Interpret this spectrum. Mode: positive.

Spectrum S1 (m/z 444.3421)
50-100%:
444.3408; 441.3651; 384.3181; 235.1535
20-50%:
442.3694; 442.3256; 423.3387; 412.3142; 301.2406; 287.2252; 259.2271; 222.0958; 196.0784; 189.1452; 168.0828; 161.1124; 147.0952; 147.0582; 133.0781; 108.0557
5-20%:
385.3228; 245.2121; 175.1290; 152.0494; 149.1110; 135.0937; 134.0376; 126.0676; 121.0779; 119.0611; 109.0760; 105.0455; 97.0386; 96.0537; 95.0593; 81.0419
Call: Losses from the precursor: CH4O to 412.3142. Fragments with one fitting formula: 109.0760 C6H9N2+. No confident formula. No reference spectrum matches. RT = 6.6 min

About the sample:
Study organism: Several mushrooms species
Acquired on: impact HD
Setting: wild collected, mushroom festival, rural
Material: mushroom fruiting body tissue
Extract: methanol
Data set: Mount Pisgah Mushrooms 2019 Samples
MassIVE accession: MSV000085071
